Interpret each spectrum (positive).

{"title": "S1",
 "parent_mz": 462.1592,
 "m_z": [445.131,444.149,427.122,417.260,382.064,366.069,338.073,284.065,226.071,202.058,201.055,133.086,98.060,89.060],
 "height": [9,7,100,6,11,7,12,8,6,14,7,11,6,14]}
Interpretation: Best ion formula, uncertain: C23H26ClFN3O4+. Estimated probability 0.58. It comes off at 3.9 min.
Fragment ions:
  444.149 C23H24ClFN3O3+ loss of H2O
  427.122 C23H21ClFN2O3+ loss of H2O + NH3
  366.069 C21H14ClFNO2+ loss of C2H12N2O2
  338.073 C20H14ClFNO+ loss of C3H12N2O3
  202.058 C4H13ClN3O4+
  98.060 C5H8NO+

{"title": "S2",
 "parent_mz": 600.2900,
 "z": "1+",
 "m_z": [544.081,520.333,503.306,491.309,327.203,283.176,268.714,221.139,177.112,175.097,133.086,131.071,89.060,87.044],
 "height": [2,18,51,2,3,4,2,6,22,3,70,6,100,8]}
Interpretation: [M+NH4]+ of C22H46O15S; best candidate, uncertain: O=S(=O)(O)OCCOCCOCCOCCOCCOCCOCCOCCOCCOCCOCCO. Estimated probability 0.67. It comes off at 4.0 min.
Fragment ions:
  503.306 C22H47O12+ loss of H3NO3S
  221.139 C10H21O5+
  177.112 C8H17O4+
  133.086 C6H13O3+
  131.071 C6H11O3+
  89.060 C4H9O2+
  87.044 C4H7O2+
Structure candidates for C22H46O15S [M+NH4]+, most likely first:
  67% O=S(=O)(O)OCCOCCOCCOCCOCCOCCOCCOCCOCCOCCOCCO
  33% none of these

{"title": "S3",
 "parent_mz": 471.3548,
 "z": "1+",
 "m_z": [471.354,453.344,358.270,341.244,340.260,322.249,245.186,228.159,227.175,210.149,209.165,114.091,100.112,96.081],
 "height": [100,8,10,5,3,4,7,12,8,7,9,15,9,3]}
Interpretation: [M+H]+ of C24H46N4O5, probably NCCCCCC(=O)NCCCCCC(=O)NCCCCCC(=O)NCCCCCC(=O)O. Class: Fatty Acyls. Estimated probability 0.77. It comes off at 4.0 min.
Fragment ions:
  471.354 precursor
  453.344 C24H45N4O4+ loss of H2O
  358.270 C18H36N3O4+ from *NCCCCCC(=O)NCCCCCC(=O)NCCCCCC(=O)O
  341.244 C18H33N2O4+ from *CCCCCC(=O)NCCCCCC(=O)NCCCCCC(=O)O
  340.260 C18H34N3O3+ from *C(=O)CCCCCNC(=O)CCCCCNC(=O)CCCCCN
  322.249 C18H32N3O2+ loss of C6H15NO3
  245.186 C12H25N2O3+ from *NCCCCCC(=O)NCCCCCC(=O)O
  228.159 C12H22NO3+ from *CCCCCC(=O)NCCCCCC(=O)O
  227.175 C12H23N2O2+ from *C(=O)CCCCCNC(=O)CCCCCN
  210.149 C12H20NO2+
  209.165 C12H21N2O+
  114.091 C6H12NO+ from *C(=O)CCCCCN
  100.112 C6H14N+
  96.081 C6H10N+
Structure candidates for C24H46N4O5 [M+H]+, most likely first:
  77% NCCCCCC(=O)NCCCCCC(=O)NCCCCCC(=O)NCCCCCC(=O)O
  23% none of these

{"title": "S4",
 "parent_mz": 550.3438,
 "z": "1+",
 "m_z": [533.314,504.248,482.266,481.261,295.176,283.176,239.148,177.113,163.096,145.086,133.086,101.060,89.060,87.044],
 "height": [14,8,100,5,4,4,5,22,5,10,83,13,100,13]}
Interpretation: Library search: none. No formula scored well. By mass alone: 145.086 C7H13O3+, 133.086 C6H13O3+, 101.060 C5H9O2+, 89.060 C4H9O2+, 87.044 C4H7O2+. It comes off at 4.1 min.

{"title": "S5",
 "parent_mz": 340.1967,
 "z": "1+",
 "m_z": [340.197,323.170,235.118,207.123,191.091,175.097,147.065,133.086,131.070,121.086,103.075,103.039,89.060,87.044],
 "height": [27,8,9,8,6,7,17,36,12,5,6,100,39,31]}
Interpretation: [M+NH4]+ of C14H26O8; best candidate, uncertain: 1,4,7,10,13,16,19-heptaoxacyclohenicosan-2-one, O=C1COCCOCCOCCOCCOCCOCCO1. Estimated probability 0.64. It comes off at 4.1 min.
Fragment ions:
  340.197 precursor
  323.170 C14H27O8+ loss of NH3
  235.118 C10H19O6+ loss of C4H11NO2
  207.123 C9H19O5+ loss of C5H11NO3
  191.091 C8H15O5+ loss of C6H15NO3
  175.097 C8H15O4+ loss of C6H15NO4
  147.065 C6H11O4+ loss of C8H19NO4
  133.086 C6H13O3+
  131.070 C6H11O3+
  121.086 C5H13O3+
  103.075 C5H11O2+
  103.039 C4H7O3+
  89.060 C4H9O2+
  87.044 C4H7O2+
Structure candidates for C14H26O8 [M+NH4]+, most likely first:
  64% 1,4,7,10,13,16,19-heptaoxacyclohenicosan-2-one, O=C1COCCOCCOCCOCCOCCOCCO1
  36% none of these

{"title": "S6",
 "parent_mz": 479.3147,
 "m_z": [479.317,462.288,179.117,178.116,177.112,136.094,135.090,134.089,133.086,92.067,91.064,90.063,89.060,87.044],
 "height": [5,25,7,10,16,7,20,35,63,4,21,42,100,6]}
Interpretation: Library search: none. No formula scored well. Mass differences fit NH3 to 462.288. By mass alone: 133.086 C6H13O3+, 89.060 C4H9O2+, 87.044 C4H7O2+. It comes off at 4.1 min.

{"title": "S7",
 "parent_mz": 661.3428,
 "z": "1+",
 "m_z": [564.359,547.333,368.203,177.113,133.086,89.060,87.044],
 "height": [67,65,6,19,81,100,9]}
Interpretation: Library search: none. No formula scored well. By mass alone: 133.086 C6H13O3+, 89.060 C4H9O2+, 87.044 C4H7O2+. It comes off at 4.1 min.

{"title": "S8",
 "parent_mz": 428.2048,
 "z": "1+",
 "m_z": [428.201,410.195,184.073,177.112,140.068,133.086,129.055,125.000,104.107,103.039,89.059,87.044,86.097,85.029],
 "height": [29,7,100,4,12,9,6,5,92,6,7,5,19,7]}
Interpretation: Probably LPC 9:1;O2, C17H34NO9P, as [M+H]+. Estimated probability 0.75. It comes off at 4.1 min.
Fragment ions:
  428.201 precursor
  410.195 C17H33NO8P+ loss of H2O
  184.073 C5H15NO4P+
  177.112 C8H17O4+
  133.086 C6H13O3+
  129.055 C6H9O3+
  125.000 C2H6O4P+
  104.107 C5H14NO+
  103.039 C4H7O3+
  89.059 C4H9O2+
  87.044 C4H7O2+
  86.097 C5H12N+
  85.029 C4H5O2+

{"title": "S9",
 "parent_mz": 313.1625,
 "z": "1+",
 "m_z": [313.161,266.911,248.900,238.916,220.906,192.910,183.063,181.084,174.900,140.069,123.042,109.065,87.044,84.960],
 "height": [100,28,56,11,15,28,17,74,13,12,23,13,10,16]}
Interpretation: Likely formula C14H26O6 ([M+Na]+, ion C14H26NaO6+). It comes off at 4.2 min.

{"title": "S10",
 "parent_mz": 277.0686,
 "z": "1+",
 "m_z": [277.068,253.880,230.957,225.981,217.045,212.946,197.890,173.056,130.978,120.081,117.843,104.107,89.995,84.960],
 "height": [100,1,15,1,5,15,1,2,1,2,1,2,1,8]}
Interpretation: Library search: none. No formula scored well. By mass alone: 173.056 C6H9N2O4+. It comes off at 4.2 min.

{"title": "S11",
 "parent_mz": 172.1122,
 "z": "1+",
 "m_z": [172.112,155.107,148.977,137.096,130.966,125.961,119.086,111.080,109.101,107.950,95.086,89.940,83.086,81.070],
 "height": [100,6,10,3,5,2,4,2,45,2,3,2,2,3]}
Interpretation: Best ion formula, uncertain: C12H14N+. It comes off at 4.2 min.

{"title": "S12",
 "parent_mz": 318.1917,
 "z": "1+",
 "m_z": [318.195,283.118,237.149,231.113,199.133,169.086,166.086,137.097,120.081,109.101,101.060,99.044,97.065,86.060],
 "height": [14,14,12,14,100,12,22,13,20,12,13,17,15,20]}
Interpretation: Best ion formula, uncertain: C15H28NO6+. Estimated probability 0.61. It comes off at 4.2 min.
Fragment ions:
  237.149 C14H21O3+ loss of CH7NO3
  199.133 C11H19O3+ loss of C4H9NO3
  169.086 C9H13O3+ loss of C6H15NO3
  166.086 C9H12NO2+ loss of C6H16O4
  137.097 C9H13O+ loss of C6H15NO5
  109.101 C8H13+
  101.060 C5H9O2+
  99.044 C5H7O2+
  97.065 C6H9O+

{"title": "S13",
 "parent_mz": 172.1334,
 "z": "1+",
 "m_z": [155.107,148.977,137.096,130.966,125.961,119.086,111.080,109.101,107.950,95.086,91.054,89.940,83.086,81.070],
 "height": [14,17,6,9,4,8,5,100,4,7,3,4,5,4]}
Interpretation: Likely formula C9H14O2 ([M+NH4]+, ion C9H18NO2+). Estimated probability 0.82. It comes off at 4.3 min.
Fragment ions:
  155.107 C9H15O2+ loss of NH3
  137.096 C9H13O+ loss of H2O + NH3
  119.086 C9H11+ loss of 2 H2O + NH3
  111.080 C7H11O+ loss of C2H7NO
  109.101 C8H13+ loss of CH5NO2
  95.086 C7H11+ loss of C2H7NO2
  83.086 C6H11+ loss of C3H7NO2
  81.070 C6H9+ loss of C3H9NO2

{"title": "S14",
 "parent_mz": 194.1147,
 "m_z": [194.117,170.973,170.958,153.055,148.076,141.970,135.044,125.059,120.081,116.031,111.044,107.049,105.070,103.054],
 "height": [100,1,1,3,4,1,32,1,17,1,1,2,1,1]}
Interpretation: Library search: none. No formula scored well. By mass alone: 120.081 C8H10N+. It comes off at 4.3 min.

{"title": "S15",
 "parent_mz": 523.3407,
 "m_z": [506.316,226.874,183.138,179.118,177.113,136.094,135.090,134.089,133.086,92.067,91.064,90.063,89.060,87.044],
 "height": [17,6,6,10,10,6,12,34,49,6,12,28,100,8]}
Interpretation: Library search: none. No formula scored well. By mass alone: 133.086 C6H13O3+, 89.060 C4H9O2+, 87.044 C4H7O2+. It comes off at 4.3 min.

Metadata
Instrument: Q Exactive
Run type: blank
Title: DOM - Patagonia Fjord
Tags: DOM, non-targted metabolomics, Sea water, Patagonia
